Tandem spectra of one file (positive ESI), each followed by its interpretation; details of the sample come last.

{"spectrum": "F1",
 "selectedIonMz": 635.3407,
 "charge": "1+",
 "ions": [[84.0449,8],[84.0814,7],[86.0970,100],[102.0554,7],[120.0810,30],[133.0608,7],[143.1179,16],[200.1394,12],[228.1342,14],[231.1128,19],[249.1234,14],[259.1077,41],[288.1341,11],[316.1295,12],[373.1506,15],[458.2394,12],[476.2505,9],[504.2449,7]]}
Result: Likely formula C30H46N6O9 ([M+H]+, ion C30H47N6O9+). RT 324 s.
Assigned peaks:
- 504.2449: C24H34N5O7+ (loss of C6H13NO2)
- 476.2505: C23H34N5O6+ (loss of C7H13NO3)
- 316.1295: C16H18N3O4+
- 288.1341: C15H18N3O3+
- 259.1077: C14H15N2O3+
- 249.1234: C13H17N2O3+
- 231.1128: C13H15N2O2+
- 228.1342: C10H18N3O3+
- 200.1394: C9H18N3O2+
- 143.1179: C7H15N2O+
- 133.0608: C4H9N2O3+
- 120.0810: C8H10N+
- 102.0554: C4H8NO2+
- 86.0970: C5H12N+
- 84.0814: C5H10N+
- 84.0449: C4H6NO+

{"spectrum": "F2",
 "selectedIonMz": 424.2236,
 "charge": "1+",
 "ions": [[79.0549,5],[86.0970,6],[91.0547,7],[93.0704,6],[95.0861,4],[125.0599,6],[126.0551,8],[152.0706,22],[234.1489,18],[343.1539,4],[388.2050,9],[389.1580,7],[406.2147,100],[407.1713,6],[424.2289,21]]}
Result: Likely formula C23H34ClNO4 ([M+H]+, ion C23H35ClNO4+). A better scan would help confirm this. RT 339 s.
Assigned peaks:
- 424.2289: precursor
- 406.2147: C23H33ClNO3+ (loss of H2O)
- 388.2050: C23H31ClNO2+ (loss of 2 H2O)
- 234.1489: C14H20NO2+ (loss of C9H15ClO2)
- 152.0706: C8H10NO2+
- 126.0551: C6H8NO2+
- 125.0599: C7H9O2+
- 95.0861: C7H11+
- 93.0704: C7H9+
- 91.0547: C7H7+
- 86.0970: C5H12N+
- 79.0549: C6H7+

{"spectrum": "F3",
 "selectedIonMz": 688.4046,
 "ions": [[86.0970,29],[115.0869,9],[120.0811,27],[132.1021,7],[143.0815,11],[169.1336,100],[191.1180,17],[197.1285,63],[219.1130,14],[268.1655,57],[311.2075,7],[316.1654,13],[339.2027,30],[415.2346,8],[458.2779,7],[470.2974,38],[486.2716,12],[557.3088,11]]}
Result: Likely formula C34H53N7O8 ([M+H]+, ion C34H54N7O8+). Likely class: Polypeptides. RT 329 s.
Assigned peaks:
- 557.3088: C28H41N6O6+ (loss of C6H13NO2)
- 486.2716: C25H36N5O5+
- 470.2974: C22H40N5O6+
- 458.2779: C24H36N5O4+
- 316.1654: C17H22N3O3+
- 268.1655: C13H22N3O3+
- 219.1130: C12H15N2O2+
- 197.1285: C10H17N2O2+
- 191.1180: C11H15N2O+
- 169.1336: C9H17N2O+
- 143.0815: C6H11N2O2+
- 132.1021: C6H14NO2+
- 120.0811: C8H10N+
- 115.0869: C5H11N2O+
- 86.0970: C5H12N+

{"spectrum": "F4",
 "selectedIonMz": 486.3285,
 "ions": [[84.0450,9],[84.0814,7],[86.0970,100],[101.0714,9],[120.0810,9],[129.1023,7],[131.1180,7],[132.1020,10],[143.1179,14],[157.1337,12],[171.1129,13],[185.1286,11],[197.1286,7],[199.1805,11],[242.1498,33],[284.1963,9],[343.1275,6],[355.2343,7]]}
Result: Likely formula C23H43N5O6 ([M+H]+, ion C23H44N5O6+). RT 302 s.
Assigned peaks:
- 355.2343: C17H31N4O4+ (loss of C6H13NO2)
- 242.1498: C11H20N3O3+
- 199.1805: C11H23N2O+
- 197.1286: C10H17N2O2+
- 185.1286: C9H17N2O2+
- 171.1129: C8H15N2O2+
- 157.1337: C8H17N2O+
- 143.1179: C7H15N2O+
- 132.1020: C6H14NO2+
- 131.1180: C6H15N2O+
- 129.1023: C6H13N2O+
- 120.0810: C8H10N+
- 101.0714: C4H9N2O+
- 86.0970: C5H12N+
- 84.0814: C5H10N+
- 84.0450: C4H6NO+

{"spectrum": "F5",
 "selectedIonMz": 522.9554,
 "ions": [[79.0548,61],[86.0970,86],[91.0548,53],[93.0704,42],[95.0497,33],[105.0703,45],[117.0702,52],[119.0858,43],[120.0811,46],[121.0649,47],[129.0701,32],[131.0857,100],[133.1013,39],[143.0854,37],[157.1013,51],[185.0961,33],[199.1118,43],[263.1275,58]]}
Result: Low-mass fragments fit 157.1013 C12H13+, 143.0854 C11H11+, 131.0857 C10H11+, 129.0701 C10H9+, 121.0649 C8H9O+, 120.0811 C8H10N+, 119.0858 C9H11+, 117.0702 C9H9+, 105.0703 C8H9+, 95.0497 C6H7O+, 93.0704 C7H9+, 91.0548 C7H7+, 86.0970 C5H12N+, 79.0548 C6H7+. No formula scored well. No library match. RT 340 s.

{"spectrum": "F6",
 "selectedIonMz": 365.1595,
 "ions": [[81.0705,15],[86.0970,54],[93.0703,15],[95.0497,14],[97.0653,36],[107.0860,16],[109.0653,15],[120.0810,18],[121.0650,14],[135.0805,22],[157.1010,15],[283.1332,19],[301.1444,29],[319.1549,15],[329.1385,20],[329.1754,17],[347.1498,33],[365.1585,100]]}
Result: Neutral losses: H2O to 347.1498, 2 H2O to 329.1385, CH2O2 to 319.1549, CH2O2 + H2O to 301.1444. Low-mass fragments fit 157.1010 C12H13+, 135.0805 C9H11O+, 121.0650 C8H9O+, 120.0810 C8H10N+, 109.0653 C7H9O+, 107.0860 C8H11+, 97.0653 C6H9O+, 95.0497 C6H7O+, 93.0703 C7H9+, 86.0970 C5H12N+, 81.0705 C6H9+. No formula scored well. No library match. RT 308 s.

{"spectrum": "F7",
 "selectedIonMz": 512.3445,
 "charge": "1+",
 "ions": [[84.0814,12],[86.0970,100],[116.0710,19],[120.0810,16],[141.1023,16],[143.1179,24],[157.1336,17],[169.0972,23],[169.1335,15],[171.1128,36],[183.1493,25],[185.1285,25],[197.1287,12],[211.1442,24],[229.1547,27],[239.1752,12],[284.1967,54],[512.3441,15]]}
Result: Ion formula probably C25H46N5O6+. A better scan would help confirm this. RT 300 s.
Assigned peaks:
- 512.3441: precursor
- 284.1967: C14H26N3O3+
- 239.1752: C13H23N2O2+
- 229.1547: C11H21N2O3+
- 211.1442: C11H19N2O2+
- 197.1287: C10H17N2O2+
- 185.1285: C9H17N2O2+
- 183.1493: C10H19N2O+
- 171.1128: C8H15N2O2+
- 169.1335: C9H17N2O+
- 169.0972: C8H13N2O2+
- 157.1336: C8H17N2O+
- 143.1179: C7H15N2O+
- 141.1023: C7H13N2O+
- 120.0810: C8H10N+
- 116.0710: C5H10NO2+
- 86.0970: C5H12N+
- 84.0814: C5H10N+

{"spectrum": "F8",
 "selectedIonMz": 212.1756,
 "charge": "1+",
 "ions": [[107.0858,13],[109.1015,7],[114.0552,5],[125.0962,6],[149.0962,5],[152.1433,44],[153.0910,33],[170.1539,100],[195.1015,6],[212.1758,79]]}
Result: Ion formula probably C11H22N3O+. RT 323 s.
Assigned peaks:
- 212.1758: precursor
- 170.1539: C10H20NO+ (loss of CH2N2)
- 152.1433: C10H18N+ (loss of CH4N2O)
- 125.0962: C8H13O+ (loss of C3H9N3)
- 109.1015: C8H13+ (loss of C3H9N3O)
- 107.0858: C8H11+ (loss of C3H11N3O)

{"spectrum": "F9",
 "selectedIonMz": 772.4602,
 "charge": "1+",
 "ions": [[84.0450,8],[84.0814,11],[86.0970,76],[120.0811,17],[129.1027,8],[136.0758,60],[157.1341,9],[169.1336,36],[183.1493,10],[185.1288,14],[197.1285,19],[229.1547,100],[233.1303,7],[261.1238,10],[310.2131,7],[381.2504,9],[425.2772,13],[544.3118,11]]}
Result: Ion formula probably C39H62N7O9+. RT 333 s.
Assigned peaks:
- 544.3118: C25H44N4O9+•
- 425.2772: C21H37N4O5+
- 381.2504: C19H33N4O4+
- 310.2131: C16H28N3O3+
- 261.1238: C14H17N2O3+
- 229.1547: C11H21N2O3+
- 197.1285: C10H17N2O2+
- 185.1288: C9H17N2O2+
- 183.1493: C10H19N2O+
- 169.1336: C9H17N2O+
- 157.1341: C8H17N2O+
- 136.0758: C8H10NO+
- 129.1027: C6H13N2O+
- 120.0811: C8H10N+
- 86.0970: C5H12N+
- 84.0814: C5H10N+
- 84.0450: C4H6NO+

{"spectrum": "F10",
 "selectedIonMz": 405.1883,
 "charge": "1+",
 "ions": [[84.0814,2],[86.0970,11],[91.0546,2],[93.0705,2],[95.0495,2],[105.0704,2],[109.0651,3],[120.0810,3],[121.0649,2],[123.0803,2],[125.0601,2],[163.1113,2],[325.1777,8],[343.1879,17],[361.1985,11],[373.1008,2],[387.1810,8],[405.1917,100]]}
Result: Neutral losses: CO2 to 361.1985. Low-mass fragments fit 125.0601 C7H9O2+, 123.0803 C8H11O+, 121.0649 C8H9O+, 120.0810 C8H10N+, 109.0651 C7H9O+, 105.0704 C8H9+, 95.0495 C6H7O+, 93.0705 C7H9+, 91.0546 C7H7+, 86.0970 C5H12N+, 84.0814 C5H10N+. No formula scored well. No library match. RT 320 s.

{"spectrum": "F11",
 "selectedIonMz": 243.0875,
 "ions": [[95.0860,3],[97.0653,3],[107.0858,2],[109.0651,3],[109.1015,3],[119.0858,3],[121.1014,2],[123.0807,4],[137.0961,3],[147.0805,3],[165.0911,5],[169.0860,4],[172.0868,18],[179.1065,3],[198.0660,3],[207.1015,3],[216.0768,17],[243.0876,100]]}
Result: [M+H]+ of C12H10N4O2; probably lumichrome, Cc1cc2nc3[nH]c(=O)[nH]c(=O)c3nc2cc1C or a near isomer. RT 317 s.

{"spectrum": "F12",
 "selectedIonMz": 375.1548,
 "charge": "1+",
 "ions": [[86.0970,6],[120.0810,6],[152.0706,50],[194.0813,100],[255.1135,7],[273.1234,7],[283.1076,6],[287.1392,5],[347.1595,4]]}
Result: Likely formula C19H22N2O6 ([M+H]+, ion C19H23N2O6+). RT 321 s.
Chance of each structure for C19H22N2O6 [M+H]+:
- 0.46 Cc1c(C=O)[nH]c(Cc2[nH]c(C=O)c(C)c2CCC(=O)O)c1CCC(=O)O
- 0.03 Cc1c(Cc2[nH]c(C=O)c(CCC(=O)O)c2C)[nH]c(C=O)c1CCC(=O)O (in silico)
- 0.51 other
Assigned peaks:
- 347.1595: C18H23N2O5+ (loss of CO)
- 287.1392: C16H19N2O3+ (loss of C3H4O3)
- 283.1076: C16H15N2O3+ (loss of C3H8O3)
- 273.1234: C15H17N2O3+ (loss of C4H6O3)
- 255.1135: C15H15N2O2+ (loss of C4H8O4)
- 194.0813: C10H12NO3+ (loss of C9H11NO3)
- 152.0706: C8H10NO2+
- 120.0810: C8H10N+
- 86.0970: C5H12N+

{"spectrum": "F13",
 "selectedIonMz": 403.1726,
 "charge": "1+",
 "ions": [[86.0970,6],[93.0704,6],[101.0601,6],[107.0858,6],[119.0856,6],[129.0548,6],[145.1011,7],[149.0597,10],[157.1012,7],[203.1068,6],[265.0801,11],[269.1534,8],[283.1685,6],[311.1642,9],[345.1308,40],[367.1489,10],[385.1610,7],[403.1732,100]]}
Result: Low-mass fragments fit 157.1012 C12H13+, 129.0548 C6H9O3+, 119.0856 C9H11+, 107.0858 C8H11+, 101.0601 C5H9O2+, 93.0704 C7H9+, 86.0970 C5H12N+. No formula scored well. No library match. RT 354 s.

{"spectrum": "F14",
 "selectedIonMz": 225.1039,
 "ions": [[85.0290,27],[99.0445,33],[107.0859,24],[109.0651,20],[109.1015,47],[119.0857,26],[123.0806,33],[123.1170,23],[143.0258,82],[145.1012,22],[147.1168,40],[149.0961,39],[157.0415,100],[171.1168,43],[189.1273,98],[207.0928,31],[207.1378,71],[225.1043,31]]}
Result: Likely formula C13H17ClO ([M+H]+, ion C13H18ClO+). RT 318 s.
Assigned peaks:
- 225.1043: precursor
- 189.1273: C13H17O+ (loss of HCl)
- 171.1168: C13H15+ (loss of H3ClO)
- 157.0415: C8H10ClO+ (loss of C5H8)
- 149.0961: C10H13O+ (loss of C3H5Cl)
- 147.1168: C11H15+ (loss of C2H3ClO)
- 143.0258: C7H8ClO+ (loss of C6H10)
- 123.1170: C9H15+ (loss of C4H3ClO)
- 123.0806: C8H11O+ (loss of C5H7Cl)
- 119.0857: C9H11+ (loss of C4H7ClO)
- 109.1015: C8H13+ (loss of C5H5ClO)
- 109.0651: C7H9O+ (loss of C6H9Cl)
- 107.0859: C8H11+ (loss of C5H7ClO)

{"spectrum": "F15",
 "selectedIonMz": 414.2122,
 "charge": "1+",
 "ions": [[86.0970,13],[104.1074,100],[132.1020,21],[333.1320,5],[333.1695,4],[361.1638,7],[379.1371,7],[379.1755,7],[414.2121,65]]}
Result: Candidate ion formulas, none certain: C20H32NO8+ 0.79. If C20H32NO8+: main product ions: 379.1755 C20H27O7+, 361.1638 C20H25O6+, 333.1695 C19H25O5+. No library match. RT 328 s.

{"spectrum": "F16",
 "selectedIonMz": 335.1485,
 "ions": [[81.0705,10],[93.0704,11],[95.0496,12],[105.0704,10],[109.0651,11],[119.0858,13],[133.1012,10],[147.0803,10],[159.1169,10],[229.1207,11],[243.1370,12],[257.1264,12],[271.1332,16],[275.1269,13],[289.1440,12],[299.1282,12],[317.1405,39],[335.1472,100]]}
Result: Neutral losses: 2 H2O to 299.1282, CH2O2 to 289.1440, C2H4O2 to 275.1269, CH2O2 + H2O to 271.1332. Low-mass fragments fit 159.1169 C12H15+, 119.0858 C9H11+, 109.0651 C7H9O+, 105.0704 C8H9+, 95.0496 C6H7O+, 93.0704 C7H9+, 81.0705 C6H9+. No formula scored well. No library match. RT 342 s.

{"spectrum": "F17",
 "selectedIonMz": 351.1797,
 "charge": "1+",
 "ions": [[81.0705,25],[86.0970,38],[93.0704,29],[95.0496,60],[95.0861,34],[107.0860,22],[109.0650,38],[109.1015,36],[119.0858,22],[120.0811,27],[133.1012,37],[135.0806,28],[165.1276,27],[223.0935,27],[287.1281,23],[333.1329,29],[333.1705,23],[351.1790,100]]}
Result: Neutral losses: H2O to 333.1705. Low-mass fragments fit 165.1276 C11H17O+, 135.0806 C9H11O+, 120.0811 C8H10N+, 119.0858 C9H11+, 109.1015 C8H13+, 109.0650 C7H9O+, 107.0860 C8H11+, 95.0861 C7H11+, 95.0496 C6H7O+, 93.0704 C7H9+, 86.0970 C5H12N+, 81.0705 C6H9+. No formula scored well. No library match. RT 329 s.

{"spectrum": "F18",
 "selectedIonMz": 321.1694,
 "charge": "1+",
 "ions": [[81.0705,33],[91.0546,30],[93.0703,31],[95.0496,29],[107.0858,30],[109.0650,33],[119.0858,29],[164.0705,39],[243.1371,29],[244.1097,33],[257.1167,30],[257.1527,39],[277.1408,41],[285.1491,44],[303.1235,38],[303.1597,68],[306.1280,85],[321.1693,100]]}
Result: Neutral losses: H2O to 303.1597, 2 H2O to 285.1491. Low-mass fragments fit 119.0858 C9H11+, 109.0650 C7H9O+, 107.0858 C8H11+, 95.0496 C6H7O+, 93.0703 C7H9+, 91.0546 C7H7+, 81.0705 C6H9+. No formula scored well. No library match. RT 328 s.

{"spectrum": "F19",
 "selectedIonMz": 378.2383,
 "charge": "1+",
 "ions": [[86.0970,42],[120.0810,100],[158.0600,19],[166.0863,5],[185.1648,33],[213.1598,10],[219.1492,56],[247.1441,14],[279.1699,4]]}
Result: Tentatively Val-Leu-Phe, CC(C)CC(NC(=O)C(N)C(C)C)C(=O)NC(Cc1ccccc1)C(=O)O or a related isomer (C20H31N3O4, [M+H]+). Likely class: Polypeptides. RT 305 s.
Assigned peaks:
- 279.1699: C15H23N2O3+ (loss of C5H9NO)
- 247.1441: C14H19N2O2+ (loss of C6H13NO2)
- 219.1492: C13H19N2O+ (loss of C7H13NO3)
- 213.1598: C11H21N2O2+ (loss of C9H11NO2)
- 185.1648: C10H21N2O+ (loss of C10H11NO3)
- 166.0863: C9H12NO2+
- 158.0600: C10H8NO+
- 120.0810: C8H10N+
- 86.0970: C5H12N+

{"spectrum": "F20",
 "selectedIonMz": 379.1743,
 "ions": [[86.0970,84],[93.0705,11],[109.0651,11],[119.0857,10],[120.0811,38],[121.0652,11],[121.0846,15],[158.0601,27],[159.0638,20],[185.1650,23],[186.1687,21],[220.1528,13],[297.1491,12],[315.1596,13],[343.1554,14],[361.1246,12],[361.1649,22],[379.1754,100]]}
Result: Neutral losses: H2O to 361.1649, CH2O2 + H2O to 315.1596. Low-mass fragments fit 121.0652 C8H9O+, 120.0811 C8H10N+, 119.0857 C9H11+, 109.0651 C7H9O+, 93.0705 C7H9+, 86.0970 C5H12N+. No formula scored well. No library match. RT 308 s.

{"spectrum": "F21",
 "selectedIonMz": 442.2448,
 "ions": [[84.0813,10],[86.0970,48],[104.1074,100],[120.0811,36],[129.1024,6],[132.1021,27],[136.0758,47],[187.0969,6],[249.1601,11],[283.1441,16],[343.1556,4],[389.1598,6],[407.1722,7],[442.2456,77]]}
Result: Low-mass fragments fit 136.0758 C8H10NO+, 132.1021 C6H14NO2+, 129.1024 C6H13N2O+, 120.0811 C8H10N+, 104.1074 C5H14NO+, 86.0970 C5H12N+, 84.0813 C5H10N+. Candidate ion formulas, none certain: C23H32N5O4+ 0.34. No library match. RT 314 s.

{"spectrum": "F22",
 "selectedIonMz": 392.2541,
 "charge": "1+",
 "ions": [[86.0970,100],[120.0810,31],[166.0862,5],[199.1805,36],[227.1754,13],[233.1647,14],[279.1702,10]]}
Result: Tentatively Leu-Ile-Phe, CCC(C)C(NC(=O)C(N)CC(C)C)C(=O)NC(Cc1ccccc1)C(=O)O or a related isomer (C21H33N3O4, [M+H]+). Likely class: Polypeptides. RT 316 s.
Chance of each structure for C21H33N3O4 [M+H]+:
- 0.14 Leu-Leu-Phe, CC(C)CC(N)C(=O)NC(CC(C)C)C(=O)NC(Cc1ccccc1)C(=O)O
- 0.05 Ile-Leu-Phe, CCC(C)C(N)C(=O)NC(CC(C)C)C(=O)NC(Cc1ccccc1)C(=O)O
- 0.04 Ile-Ile-Phe, CCC(C)C(N)C(=O)NC(C(=O)NC(Cc1ccccc1)C(=O)O)C(C)CC
- 0.03 Leu-Ile-Phe, CCC(C)C(NC(=O)C(N)CC(C)C)C(=O)NC(Cc1ccccc1)C(=O)O
- 0.74 other
Assigned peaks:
- 279.1702: C15H23N2O3+ (loss of C6H11NO)
- 233.1647: C14H21N2O+ (loss of C7H13NO3)
- 227.1754: C12H23N2O2+ (loss of C9H11NO2)
- 199.1805: C11H23N2O+ (loss of C10H11NO3)
- 166.0862: C9H12NO2+
- 120.0810: C8H10N+
- 86.0970: C5H12N+

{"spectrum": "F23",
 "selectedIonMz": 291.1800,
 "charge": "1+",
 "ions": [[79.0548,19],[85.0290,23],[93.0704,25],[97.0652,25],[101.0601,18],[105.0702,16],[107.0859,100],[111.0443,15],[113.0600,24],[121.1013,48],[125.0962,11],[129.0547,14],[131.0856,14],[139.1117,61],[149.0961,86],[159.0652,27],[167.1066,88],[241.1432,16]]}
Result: Likely formula C14H26O6 ([M+H]+, ion C14H27O6+). RT 335 s.
Assigned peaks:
- 241.1432: C13H21O4+ (loss of CH6O2)
- 159.0652: C7H11O4+ (loss of C7H16O2)
- 149.0961: C10H13O+ (loss of C4H14O5)
- 139.1117: C9H15O+ (loss of C5H12O5)
- 131.0856: C10H11+ (loss of C4H16O6)
- 129.0547: C6H9O3+ (loss of C8H18O3)
- 125.0962: C8H13O+ (loss of C6H14O5)
- 113.0600: C6H9O2+ (loss of C8H18O4)
- 111.0443: C6H7O2+ (loss of C8H20O4)
- 107.0859: C8H11+ (loss of C6H16O6)
- 105.0702: C8H9+ (loss of C6H18O6)
- 101.0601: C5H9O2+ (loss of C9H18O4)
- 97.0652: C6H9O+ (loss of C8H18O5)
- 93.0704: C7H9+ (loss of C7H18O6)
- 85.0290: C4H5O2+
- 79.0548: C6H7+

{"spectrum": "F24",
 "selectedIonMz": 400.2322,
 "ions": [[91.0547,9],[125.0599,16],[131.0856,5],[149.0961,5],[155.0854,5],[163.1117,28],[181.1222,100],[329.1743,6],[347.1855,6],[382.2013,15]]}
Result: Likely formula C20H30O7 ([M+NH4]+, ion C20H34NO7+). RT 325 s.
Assigned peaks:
- 347.1855: C20H27O5+ (loss of 2 H2O + NH3)
- 329.1743: C20H25O4+ (loss of H9NO3)
- 181.1222: C11H17O2+
- 163.1117: C11H15O+
- 155.0854: C12H11+
- 149.0961: C10H13O+
- 131.0856: C10H11+
- 125.0599: C7H9O2+
- 91.0547: C7H7+

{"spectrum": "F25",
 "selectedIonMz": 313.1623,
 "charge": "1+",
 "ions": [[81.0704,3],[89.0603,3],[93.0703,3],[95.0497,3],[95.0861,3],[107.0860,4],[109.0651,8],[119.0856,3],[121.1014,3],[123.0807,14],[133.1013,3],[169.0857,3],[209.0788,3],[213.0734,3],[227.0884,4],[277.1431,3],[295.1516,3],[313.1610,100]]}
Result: Neutral losses: H2O to 295.1516. Low-mass fragments fit 123.0807 C8H11O+, 119.0856 C9H11+, 109.0651 C7H9O+, 107.0860 C8H11+, 95.0861 C7H11+, 95.0497 C6H7O+, 93.0703 C7H9+, 89.0603 C4H9O2+, 81.0704 C6H9+. Candidate ion formulas, none certain: C20H25OS+ 0.15. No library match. RT 349 s.

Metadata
Source given for the study: environmental samples
Mass spectrometer: Q Exactive
Study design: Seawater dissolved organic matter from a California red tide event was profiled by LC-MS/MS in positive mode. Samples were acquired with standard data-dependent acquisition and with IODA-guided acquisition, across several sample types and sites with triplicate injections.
Method: IODA acquisition, positive mode
Material: seawater dissolved organic matter
Project: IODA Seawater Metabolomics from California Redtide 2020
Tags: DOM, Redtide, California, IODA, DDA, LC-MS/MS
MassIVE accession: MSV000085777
